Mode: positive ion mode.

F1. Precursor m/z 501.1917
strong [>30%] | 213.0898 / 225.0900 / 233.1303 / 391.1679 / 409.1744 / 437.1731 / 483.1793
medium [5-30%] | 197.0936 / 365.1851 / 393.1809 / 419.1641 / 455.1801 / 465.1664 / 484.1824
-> Precursor loses H2O to 483.1793, CH2O2 + H2O to 437.1731. No formula scored well. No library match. RT 14.1 min.

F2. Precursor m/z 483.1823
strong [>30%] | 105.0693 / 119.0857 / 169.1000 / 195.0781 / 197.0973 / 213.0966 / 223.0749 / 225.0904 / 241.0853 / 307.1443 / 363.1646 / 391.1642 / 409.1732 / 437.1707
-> Low-mass fragments fit 169.1000 C13H13+, 119.0857 C9H11+, 105.0693 C8H9+. No formula scored well. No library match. RT 14.1 min.

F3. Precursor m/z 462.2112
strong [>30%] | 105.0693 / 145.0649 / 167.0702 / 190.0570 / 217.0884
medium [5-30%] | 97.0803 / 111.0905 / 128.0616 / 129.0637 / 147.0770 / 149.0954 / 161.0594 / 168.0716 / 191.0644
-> Low-mass fragments fit 105.0693 C8H9+. No formula scored well. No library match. RT 13.9 min.

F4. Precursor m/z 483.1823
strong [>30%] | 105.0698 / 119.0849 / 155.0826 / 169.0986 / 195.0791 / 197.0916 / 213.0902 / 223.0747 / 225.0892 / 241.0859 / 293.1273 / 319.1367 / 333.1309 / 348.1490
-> Low-mass fragments fit 119.0849 C9H11+, 105.0698 C8H9+. No formula scored well. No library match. RT 14.1 min.

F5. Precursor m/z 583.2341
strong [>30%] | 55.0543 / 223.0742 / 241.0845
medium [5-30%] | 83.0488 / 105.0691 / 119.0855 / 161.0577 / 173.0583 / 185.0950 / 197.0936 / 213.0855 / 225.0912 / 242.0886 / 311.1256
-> Low-mass fragments fit 119.0855 C9H11+, 105.0691 C8H9+, 55.0543 C4H7+. No formula scored well. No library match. RT 14.0 min.

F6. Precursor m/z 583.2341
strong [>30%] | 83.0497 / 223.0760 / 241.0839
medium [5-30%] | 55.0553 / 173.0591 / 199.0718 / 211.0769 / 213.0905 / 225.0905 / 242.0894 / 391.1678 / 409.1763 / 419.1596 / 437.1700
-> Low-mass fragments fit 83.0497 C5H7O+. No formula scored well. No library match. RT 14.1 min.

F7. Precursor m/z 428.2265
strong [>30%] | 249.1472 [C15H21O3+]
medium [5-30%] | 185.1308 [C14H17+] / 231.1372 [C15H19O2+] / 250.1497
weak [<5%] | 213.1268 [C15H17O+]
-> C21H34NO8+; most likely C21H30O8 as [M+NH4]+. No structure assigned. RT 13.9 min.

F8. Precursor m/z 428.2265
strong [>30%] | 249.1470 [C15H21O3+]
medium [5-30%] | 185.1321 [C14H17+] / 231.1362 [C15H19O2+] / 250.1516
weak [<5%] | 213.1258 [C15H17O+]
-> C21H34NO8+; most likely C21H30O8 as [M+NH4]+. No structure assigned. RT 14.0 min.

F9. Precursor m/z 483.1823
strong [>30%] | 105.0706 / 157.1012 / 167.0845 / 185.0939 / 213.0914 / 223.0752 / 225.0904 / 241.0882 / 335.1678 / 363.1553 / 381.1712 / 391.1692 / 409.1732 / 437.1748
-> Precursor loses CH2O2 to 437.1748. Low-mass fragments fit 157.1012 C12H13+, 105.0706 C8H9+. No formula scored well. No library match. RT 14.0 min.

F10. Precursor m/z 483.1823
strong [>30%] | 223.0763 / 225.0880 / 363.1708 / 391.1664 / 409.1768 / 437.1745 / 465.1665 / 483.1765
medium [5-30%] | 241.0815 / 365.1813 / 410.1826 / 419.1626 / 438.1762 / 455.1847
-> Precursor loses CO to 455.1847, CH2O2 to 437.1745. No formula scored well. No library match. RT 14.1 min.

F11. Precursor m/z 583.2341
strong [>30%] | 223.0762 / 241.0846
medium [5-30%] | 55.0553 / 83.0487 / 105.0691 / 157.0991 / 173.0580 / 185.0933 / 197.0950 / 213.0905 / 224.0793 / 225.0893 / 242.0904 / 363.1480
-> Low-mass fragments fit 105.0691 C8H9+. No formula scored well. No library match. RT 14.1 min.

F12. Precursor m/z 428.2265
strong [>30%] | 249.1469 [C15H21O3+]
medium [5-30%] | 97.0720 / 111.0843 / 185.1305 [C14H17+] / 213.1241 / 231.1337 / 250.1504 / 373.0873
weak [<5%] | 85.0274 [C4H5O2+] / 217.1166
-> C21H34NO8+; most likely C21H30O8 as [M+NH4]+. No structure assigned. RT 14.1 min.

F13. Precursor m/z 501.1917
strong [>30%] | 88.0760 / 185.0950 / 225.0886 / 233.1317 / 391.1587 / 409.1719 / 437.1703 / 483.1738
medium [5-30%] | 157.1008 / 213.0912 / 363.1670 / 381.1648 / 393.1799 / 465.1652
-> Low-mass fragments fit 157.1008 C12H13+, 88.0760 C4H10NO+. No formula scored well. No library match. RT 14.0 min.

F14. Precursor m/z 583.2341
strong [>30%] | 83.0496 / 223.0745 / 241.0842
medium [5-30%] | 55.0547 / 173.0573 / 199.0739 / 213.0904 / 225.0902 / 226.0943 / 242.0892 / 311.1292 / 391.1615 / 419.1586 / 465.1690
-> Low-mass fragments fit 83.0496 C5H7O+, 55.0547 C4H7+. No formula scored well. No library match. RT 14.0 min.

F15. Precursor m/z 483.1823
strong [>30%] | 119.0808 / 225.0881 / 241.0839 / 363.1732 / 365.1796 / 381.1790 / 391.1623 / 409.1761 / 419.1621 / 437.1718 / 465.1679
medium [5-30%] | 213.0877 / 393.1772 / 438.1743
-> Formula candidates: C23H32KN4O3S+, score 0.56. The first would be C23H32N4O3S as [M+K]+. Assuming C23H32KN4O3S+: fragment formulas: 465.1679 C23H30KN4O2S+, 437.1718 C22H30KN4OS+, 393.1772 C22H30KN2S+, 365.1796 C21H25N4S+, 213.0877 C9H18KO3+, 119.0808 C4H11N2O2+. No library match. RT 14.0 min.

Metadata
Source: Sarcandra hainanensis
Acquired on: 6520B Q-TOF LC/MS
Preparation in this study: Plant extract analysed by UPLC-MS/MS on an Agilent 6520B Q-TOF in positive mode, with separate acquisitions for precursor ranges 200-400, 400-600 and 600-1000.
Run details: material: plant extract
Study: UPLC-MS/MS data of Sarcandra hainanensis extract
